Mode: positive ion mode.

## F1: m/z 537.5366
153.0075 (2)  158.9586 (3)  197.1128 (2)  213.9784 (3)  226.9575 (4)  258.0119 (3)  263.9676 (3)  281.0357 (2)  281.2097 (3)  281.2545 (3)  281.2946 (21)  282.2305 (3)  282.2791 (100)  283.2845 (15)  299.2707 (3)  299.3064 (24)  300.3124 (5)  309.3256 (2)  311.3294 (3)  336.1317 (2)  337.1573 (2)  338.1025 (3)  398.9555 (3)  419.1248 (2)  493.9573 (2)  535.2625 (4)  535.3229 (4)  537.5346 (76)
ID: Tentatively N-[2-(hexadecanoylamino)ethyl]hexadecanamide, CCCCCCCCCCCCCCCC(=O)NCCNC(=O)CCCCCCCCCCCCCCC or a related isomer (C34H68N2O2, [M+H]+). Likely class: Fatty Acyls. Elutes at 620 s.
Assigned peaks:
281.2946 = C18H37N2+
282.2791 = C18H36NO+
299.3064 = C18H39N2O+
537.5346 = C34H69N2O2+ (precursor)
Chance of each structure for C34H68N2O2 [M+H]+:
N-[2-(hexadecanoylamino)ethyl]hexadecanamide, CCCCCCCCCCCCCCCC(=O)NCCNC(=O)CCCCCCCCCCCCCCC 0.64
none of these 0.36

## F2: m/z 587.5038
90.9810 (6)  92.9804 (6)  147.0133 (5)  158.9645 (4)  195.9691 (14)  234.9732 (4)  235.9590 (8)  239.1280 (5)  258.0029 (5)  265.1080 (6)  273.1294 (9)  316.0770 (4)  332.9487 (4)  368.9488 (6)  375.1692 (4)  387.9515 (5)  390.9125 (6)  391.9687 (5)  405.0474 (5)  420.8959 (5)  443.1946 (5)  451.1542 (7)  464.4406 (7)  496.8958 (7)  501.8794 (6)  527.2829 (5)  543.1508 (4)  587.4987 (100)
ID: Ion formula probably C36H68NaO4+. Another ion of the same compound would help confirm this. Elutes at 627 s.

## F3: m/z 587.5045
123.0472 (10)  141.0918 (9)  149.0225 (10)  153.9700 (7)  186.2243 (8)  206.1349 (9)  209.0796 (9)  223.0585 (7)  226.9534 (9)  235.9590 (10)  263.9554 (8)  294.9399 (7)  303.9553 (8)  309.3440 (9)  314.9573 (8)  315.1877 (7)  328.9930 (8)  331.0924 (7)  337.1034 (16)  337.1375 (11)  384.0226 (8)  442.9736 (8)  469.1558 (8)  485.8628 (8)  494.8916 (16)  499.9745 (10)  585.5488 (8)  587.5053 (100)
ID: Ion formula probably C36H68NaO4+. Another ion of the same compound would help confirm this. Elutes at 628 s.

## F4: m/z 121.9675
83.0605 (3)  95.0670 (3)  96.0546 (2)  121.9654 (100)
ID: Likely inorganic or metal-containing ion. A better scan would help confirm this. Elutes at 622 s.

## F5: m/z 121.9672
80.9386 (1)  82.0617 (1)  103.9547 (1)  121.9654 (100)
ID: Likely inorganic or metal-containing ion. A better scan would help confirm this. Elutes at 625 s.

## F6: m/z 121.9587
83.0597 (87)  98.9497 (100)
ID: Likely inorganic or metal-containing ion. A better scan would help confirm this. Elutes at 630 s.

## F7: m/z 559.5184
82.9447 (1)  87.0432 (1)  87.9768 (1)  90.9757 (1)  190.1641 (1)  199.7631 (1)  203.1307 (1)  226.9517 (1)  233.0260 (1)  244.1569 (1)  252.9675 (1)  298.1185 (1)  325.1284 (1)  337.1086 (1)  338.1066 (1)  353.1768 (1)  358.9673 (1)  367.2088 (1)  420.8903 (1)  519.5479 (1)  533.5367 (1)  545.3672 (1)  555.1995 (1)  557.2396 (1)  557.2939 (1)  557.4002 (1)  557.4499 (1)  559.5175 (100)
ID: Ion formula probably C34H68N2NaO2+. Another ion of the same compound would help confirm this. Elutes at 619 s.

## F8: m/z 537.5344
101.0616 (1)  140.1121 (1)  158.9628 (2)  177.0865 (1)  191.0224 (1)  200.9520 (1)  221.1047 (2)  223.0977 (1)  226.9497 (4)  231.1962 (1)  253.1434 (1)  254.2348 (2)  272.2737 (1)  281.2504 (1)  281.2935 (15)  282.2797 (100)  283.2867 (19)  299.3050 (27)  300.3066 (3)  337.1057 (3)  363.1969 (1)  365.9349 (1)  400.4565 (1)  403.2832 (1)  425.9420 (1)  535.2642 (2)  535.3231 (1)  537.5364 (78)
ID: Tentatively N-[2-(hexadecanoylamino)ethyl]hexadecanamide, CCCCCCCCCCCCCCCC(=O)NCCNC(=O)CCCCCCCCCCCCCCC or a related isomer (C34H68N2O2, [M+H]+). Likely class: Fatty Acyls. Elutes at 621 s.
Assigned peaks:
281.2935 = C18H37N2+
282.2797 = C18H36NO+
299.3050 = C18H39N2O+
537.5364 = C34H69N2O2+ (precursor)
Chance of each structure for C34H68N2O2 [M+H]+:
N-[2-(hexadecanoylamino)ethyl]hexadecanamide, CCCCCCCCCCCCCCCC(=O)NCCNC(=O)CCCCCCCCCCCCCCC 0.66
none of these 0.34

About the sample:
Source: Homo sapiens
Instrument: impact
Study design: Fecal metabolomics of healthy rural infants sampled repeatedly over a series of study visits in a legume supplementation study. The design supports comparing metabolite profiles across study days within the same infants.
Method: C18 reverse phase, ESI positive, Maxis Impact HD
Extract: ethanol-water (9:1)
Clinical group: healthy
Time: day 6
Material: feces
Title: Malawi Legume Study
